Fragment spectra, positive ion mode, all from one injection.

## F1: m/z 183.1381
• 55.0549 5 C4H7+
• 59.9308 4
• 67.0547 8 C5H7+
• 69.0340 6 C4H5O+
• 69.0701 9 C5H9+
• 72.0811 4
• 74.0968 4
• 79.0545 5 C6H7+
• 81.0702 46 C6H9+
• 83.0494 4 C5H7O+
• 83.0858 7 C6H11+
• 85.0650 4 C5H9O+ loss of C6H10O
• 91.0543 8 C7H7+ loss of C4H12O2
• 93.0702 5 C7H9+ loss of C4H10O2
• 95.0861 9 C7H11+ loss of C4H8O2
• 100.9570 20
• 105.0701 22 C8H9+ loss of C3H10O2
• 107.0856 9 C8H11+ loss of C3H8O2
• 113.9639 13
• 118.9675 100
• 119.0857 20 C9H11+ loss of C2H8O2
• 121.1013 28
• 123.0807 4
• 123.1169 32 C9H15+ loss of C2H4O2
• 141.9836 53
• 147.1170 93 C11H15+ loss of 2 H2O
• 165.1276 53 C11H17O+ loss of H2O
• 183.1383 6 C11H19O2+ (precursor)
Assignment: Composition C11H19O2+; not identified further. Estimated probability 1.00. It comes off at 11.0 min.
Candidates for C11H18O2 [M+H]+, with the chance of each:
- 6-(3-hexenyl)tetrahydro-2H-pyran-2-one, CCC=CCCC1CCCC(=O)O1, p=0.28
- 5-(cyclohexylmethyl)oxolan-2-one, O=C1CCC(CC2CCCCC2)O1, p=0.12
- 4-Hydroxy-4-methyl-7-decenoic acid gamma-lactone, CCC=CCCC1(C)CCC(=O)O1, p=0.04
- something else, p=0.56

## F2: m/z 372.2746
• 74.0967 16
• 81.0705 2
• 134.0150 2
• 137.0599 21 C8H9O2+
• 203.1789 3
• 231.1740 5
• 249.1851 8
• 277.1803 100 C17H25O3+ loss of C3H13NO2
• 295.1910 28 C17H27O4+ loss of C3H11NO
• 336.2217 2
Assignment: Tentative composition C20H38NO5+. Estimated probability 0.62. It comes off at 10.6 min.

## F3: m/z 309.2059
• 69.0702 4 C5H9+
• 81.0702 9 C6H9+
• 83.0856 4 C6H11+
• 95.0857 7 C7H11+
• 107.0858 4 C8H11+
• 109.0650 4
• 109.1011 4
• 111.0443 13 C6H7O2+
• 119.0859 3
• 121.1013 6
• 125.0597 4
• 133.1012 4
• 135.1172 4 C10H15+
• 137.0599 100 C8H9O2+
• 137.1328 3
• 147.1172 5 C11H15+
• 161.0964 6 C11H13O+
• 163.1123 5 C11H15O+
• 165.0908 4
• 175.1117 4
• 179.1071 3
• 203.1789 10 C15H23+
• 221.1899 3
• 231.1750 14 C16H23O+ loss of C2H6O3
• 249.1846 11 C16H25O2+ loss of C2H4O2
• 277.1805 52 C17H25O3+ loss of CH4O
• 295.1914 15 C17H27O4+ loss of CH2
• 309.2054 4 C18H29O4+ (precursor)
Assignment: Ion C18H29O4+, likely [M+H]+ of C18H28O4; structure open. Estimated probability 0.80. It comes off at 10.7 min.

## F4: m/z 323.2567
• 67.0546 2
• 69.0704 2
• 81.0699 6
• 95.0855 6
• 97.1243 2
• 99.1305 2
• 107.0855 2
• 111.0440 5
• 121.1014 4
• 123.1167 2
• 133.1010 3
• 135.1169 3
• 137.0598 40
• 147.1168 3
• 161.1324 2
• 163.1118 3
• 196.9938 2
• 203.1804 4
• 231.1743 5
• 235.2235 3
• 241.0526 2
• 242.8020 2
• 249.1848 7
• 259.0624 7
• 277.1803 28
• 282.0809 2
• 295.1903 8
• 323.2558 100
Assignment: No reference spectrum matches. No formula scored well. Low-mass fragments fit 163.1118 C11H15O+, 147.1168 C11H15+, 135.1169 C10H15+, 133.1010 C10H13+, 111.0440 C6H7O2+, 95.0855 C7H11+, 81.0699 C6H9+, 67.0546 C5H7+. It comes off at 11.0 min.

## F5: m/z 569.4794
• 67.0547 63 C5H7+
• 69.0703 11 C5H9+
• 81.0702 96 C6H9+
• 83.0858 10 C6H11+
• 93.0701 7 C7H9+
• 95.0856 100 C7H11+
• 97.1013 9 C7H13+
• 107.0857 8 C8H11+
• 109.1013 97 C8H13+
• 121.1014 10
• 123.1169 53 C9H15+
• 133.1014 6 C10H13+
• 135.1170 11 C10H15+
• 137.1326 16 C10H17+
• 147.1172 6 C11H15+
• 149.1326 9 C11H17+
• 161.1326 6 C12H17+
• 163.1482 7 C12H19+
• 165.1279 6 C11H17O+
• 173.1329 8 C13H17+
• 209.1540 6 C13H21O2+
• 219.2108 12 C16H27+
• 223.1697 6 C14H23O2+
• 237.2216 12 C16H29O+
• 243.2108 8 C18H27+
• 255.2321 11 C16H31O2+
• 261.2219 9 C18H29O+
• 279.2323 71 C18H31O2+
Assignment: Tentative composition C34H65O6+. Estimated probability 0.69. It comes off at 11.0 min.

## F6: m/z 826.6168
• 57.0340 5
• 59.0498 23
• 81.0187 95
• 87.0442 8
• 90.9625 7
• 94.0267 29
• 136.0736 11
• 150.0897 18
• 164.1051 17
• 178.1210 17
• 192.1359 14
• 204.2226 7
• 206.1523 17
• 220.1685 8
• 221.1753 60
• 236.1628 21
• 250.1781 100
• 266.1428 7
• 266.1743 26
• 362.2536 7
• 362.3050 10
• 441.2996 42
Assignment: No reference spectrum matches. No formula scored well. Low-mass fragments fit 87.0442 C4H7O2+, 59.0498 C3H7O+, 57.0340 C3H5O+. It comes off at 12.1 min.

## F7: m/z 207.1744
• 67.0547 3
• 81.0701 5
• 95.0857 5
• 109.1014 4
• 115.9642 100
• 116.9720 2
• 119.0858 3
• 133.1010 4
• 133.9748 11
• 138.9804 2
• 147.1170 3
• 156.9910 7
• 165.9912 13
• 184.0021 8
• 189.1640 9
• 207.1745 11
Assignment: Ion C14H23O+, likely [M+H]+ of C14H22O; structure open. Some main peaks are unassigned, so the spectrum may be mixed. It comes off at 11.2 min.

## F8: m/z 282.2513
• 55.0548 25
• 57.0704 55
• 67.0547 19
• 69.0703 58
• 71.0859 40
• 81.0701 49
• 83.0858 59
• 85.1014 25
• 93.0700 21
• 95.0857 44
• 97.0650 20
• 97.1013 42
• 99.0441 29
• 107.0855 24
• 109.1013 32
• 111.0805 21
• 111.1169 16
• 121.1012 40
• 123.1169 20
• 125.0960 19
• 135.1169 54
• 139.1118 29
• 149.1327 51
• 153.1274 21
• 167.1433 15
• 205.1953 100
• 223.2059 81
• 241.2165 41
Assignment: Tentative composition C18H33O2+. The selected precursor is its M+1 isotope peak. Estimated probability 0.71. It comes off at 11.1 min.

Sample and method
Mass spectrometer: Q Exactive
Extract: methanol-water 1:1
Method: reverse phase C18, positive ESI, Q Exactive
Material: Lettuce
Data set: Burger ingredients common human diet
